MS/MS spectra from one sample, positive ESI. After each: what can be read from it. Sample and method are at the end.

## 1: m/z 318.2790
S [> 50 %] at m/z 318.2793 [precursor].
M [10–50 %] at m/z 58.0656 [C3H8N+],91.0543 [C7H7+],193.1229,226.2174 [C14H28NO+],273.2212 [C19H29O+],277.1794.
W [≤ 10 %] at m/z 69.0705 [C5H9+],81.0701 [C6H9+],95.0855 [C7H11+],109.1013 [C8H13+],119.0858 [C9H11+],121.1011 [C9H13+],131.0855 [C10H11+],133.1012 [C10H13+],145.1018 [C11H13+],147.1166 [C11H15+],149.0963 [C10H13O+],161.1322 [C12H17+],163.1115 [C11H15O+],185.1347,231.1749 [C16H23O+],254.1980,255.2111 [C19H27+],271.2049,300.2035,300.2374,301.2162.
-> Likely formula C21H36NO ([M]+, ion C21H36NO+). This scan alone may not settle the call. Confidence 0.88. Retention time: 274 s.
Candidates for C21H36NO [M]+, with the chance of each: CC(=O)CCCCCCCCCC[N+](C)(C)Cc1ccccc1 (in silico): 0.21 | none of these: 0.79

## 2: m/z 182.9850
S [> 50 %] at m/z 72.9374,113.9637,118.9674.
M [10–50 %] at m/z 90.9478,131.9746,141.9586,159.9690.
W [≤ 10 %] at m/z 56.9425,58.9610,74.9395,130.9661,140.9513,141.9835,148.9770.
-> Reads as inorganic or metal-containing ion. Confidence 0.80. Retention time: 260 s.

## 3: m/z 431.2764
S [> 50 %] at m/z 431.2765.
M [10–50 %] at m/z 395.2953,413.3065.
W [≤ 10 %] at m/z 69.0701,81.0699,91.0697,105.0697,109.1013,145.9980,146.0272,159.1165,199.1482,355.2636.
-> Composition C24H40NaO5+; not identified further. This scan alone may not settle the call. Retention time: 262 s.

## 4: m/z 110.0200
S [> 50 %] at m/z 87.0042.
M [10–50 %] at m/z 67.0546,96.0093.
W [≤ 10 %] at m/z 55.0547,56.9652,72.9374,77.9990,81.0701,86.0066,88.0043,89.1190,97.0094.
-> No confident match or formula. Retention time: 268 s.

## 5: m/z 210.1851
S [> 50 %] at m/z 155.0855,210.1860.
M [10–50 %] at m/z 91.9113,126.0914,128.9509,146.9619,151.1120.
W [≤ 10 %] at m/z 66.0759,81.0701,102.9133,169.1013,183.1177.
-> Tentative composition C13H24NO+. Another ion of the same compound would help confirm this. Retention time: 271 s.

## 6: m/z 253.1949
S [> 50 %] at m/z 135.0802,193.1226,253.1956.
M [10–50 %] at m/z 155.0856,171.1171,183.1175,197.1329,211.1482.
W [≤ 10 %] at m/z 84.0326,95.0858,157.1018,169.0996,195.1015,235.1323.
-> Tentative composition C19H25+. This scan alone may not settle the call. Retention time: 273 s.

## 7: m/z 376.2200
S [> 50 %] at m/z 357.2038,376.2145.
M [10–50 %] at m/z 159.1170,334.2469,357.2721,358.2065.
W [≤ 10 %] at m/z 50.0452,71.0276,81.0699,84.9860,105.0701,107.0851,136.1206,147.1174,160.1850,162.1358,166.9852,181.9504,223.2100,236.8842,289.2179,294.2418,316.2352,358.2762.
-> Low-mass fragments fit 159.1170 C12H15+, 147.1174 C11H15+, 107.0851 C8H11+, 105.0701 C8H9+, 81.0699 C6H9+. Retention time: 271 s.

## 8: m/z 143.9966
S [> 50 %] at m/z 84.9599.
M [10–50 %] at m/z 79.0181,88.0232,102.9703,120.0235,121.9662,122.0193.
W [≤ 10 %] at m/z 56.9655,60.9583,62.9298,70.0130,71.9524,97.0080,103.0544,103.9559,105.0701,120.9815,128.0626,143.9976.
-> Reads as inorganic or metal-containing ion. This scan alone may not settle the call. Confidence 0.77. Retention time: 261 s.

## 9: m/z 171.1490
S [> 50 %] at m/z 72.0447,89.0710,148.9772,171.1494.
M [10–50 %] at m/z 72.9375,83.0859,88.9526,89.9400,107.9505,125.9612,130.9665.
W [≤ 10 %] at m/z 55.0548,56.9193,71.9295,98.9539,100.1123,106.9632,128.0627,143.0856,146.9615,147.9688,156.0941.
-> Composition C9H19N2O+; not identified further. Retention time: 265 s.

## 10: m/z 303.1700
S [> 50 %] at m/z 243.1495 [C15H19N2O+],303.1695 [precursor].
M [10–50 %] at m/z 166.0867 [C9H12NO2+],284.1343.
W [≤ 10 %] at m/z 81.0700,90.9250,93.0700,101.9714,107.0854,109.1013,121.1003,124.0757 [C7H10NO+],131.0855,147.1166,148.0757 [C9H10NO+],149.0973,180.1022 [C10H14NO2+],183.1199,187.1478,230.1415,244.1529,257.1900,257.9961,267.1485,285.1839.
-> Likely formula C17H22N2O3 ([M+H]+, ion C17H23N2O3+). Class: Tetrapyrroles and derivatives. Confidence 0.84. Retention time: 272 s.
Candidates for C17H22N2O3 [M+H]+, with the chance of each: CCC1=C(C)C(=O)NC1=Cc1[nH]c(C)c(CCC(=O)O)c1C: 0.15 | C=CC1=C(C)C(Cc2[nH]cc(CCC(=O)OC)c2C)NC1=O: 0.05 | CCC1=C(C)C(=O)NC1=Cc1cc(C)c(CCCC(=O)O)[nH]1: 0.03 | none of these: 0.77

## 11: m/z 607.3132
S [> 50 %] at m/z 166.0863 [C9H12NO2+].
M [10–50 %] at m/z 140.0681,148.0761 [C9H10NO+],291.1701 [C16H23N2O3+].
W [≤ 10 %] at m/z 68.0712,180.1013 [C10H14NO2+],202.7578,260.8805,554.4283.
-> Likely formula C33H42N4O7 ([M+H]+, ion C33H43N4O7+). Class: Tetrapyrroles and derivatives. This scan alone may not settle the call. Confidence 0.76. Retention time: 269 s.

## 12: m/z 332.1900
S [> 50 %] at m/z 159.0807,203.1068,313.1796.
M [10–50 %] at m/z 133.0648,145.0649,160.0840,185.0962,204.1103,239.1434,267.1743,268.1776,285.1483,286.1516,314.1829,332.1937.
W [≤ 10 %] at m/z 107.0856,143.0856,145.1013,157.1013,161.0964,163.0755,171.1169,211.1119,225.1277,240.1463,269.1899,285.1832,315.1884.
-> Reads as calcium adduct ion (CaC18H30NO2+). Confidence 0.54. Retention time: 275 s.

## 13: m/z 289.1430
S [> 50 %] at m/z 161.0599 [C10H9O2+].
M [10–50 %] at m/z 90.9768,173.0604 [C11H9O2+],187.0755 [C12H11O2+],243.1379 [C16H19O2+],289.1448 [precursor].
W [≤ 10 %] at m/z 52.9193,81.0701,93.0701,95.0855,105.0706,121.1015,133.1014,135.1173,145.1007,147.0806,147.1170,161.1331,162.0637,173.1322,175.1122,187.1486,220.9352,243.2118,260.3190.
-> [M+H]+ of C17H20O4; best candidate, uncertain: CC1(C(=O)O)CCCC2(C)c3ccc(O)cc3C(=O)CC12. Class: Prenol lipids. Confidence 0.62. Retention time: 263 s.
Candidates for C17H20O4 [M+H]+, with the chance of each: CC1(C(=O)O)CCCC2(C)c3ccc(O)cc3C(=O)CC12: 0.62 | CC1(C(=O)O)CCCC2(C)c3cc(O)ccc3C(=O)CC12 (in silico): 0.03 | none of these: 0.35

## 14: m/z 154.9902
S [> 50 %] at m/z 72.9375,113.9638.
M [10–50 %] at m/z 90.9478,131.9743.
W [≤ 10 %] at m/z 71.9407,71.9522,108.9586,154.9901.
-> Reads as inorganic or metal-containing ion. Confidence 0.80. Retention time: 260 s.

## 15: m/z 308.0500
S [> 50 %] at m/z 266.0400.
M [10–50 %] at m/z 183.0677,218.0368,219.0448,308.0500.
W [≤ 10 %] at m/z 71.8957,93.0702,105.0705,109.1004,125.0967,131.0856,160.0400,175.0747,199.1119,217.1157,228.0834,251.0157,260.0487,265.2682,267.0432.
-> Precursor loses C2H2O to 266.0400. Tentative formulas, best first: C15H15ClNO2S+, score 0.28. Retention time: 270 s.

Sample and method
Organism: Rattus norvegicus
MS platform: Q Exactive
Preparation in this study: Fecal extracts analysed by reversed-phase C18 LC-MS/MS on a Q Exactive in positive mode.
Run details: treatment: control diet; material: feces; setting: chronic disruption of rhythms
Study: ONR Primary - Rat - fecal
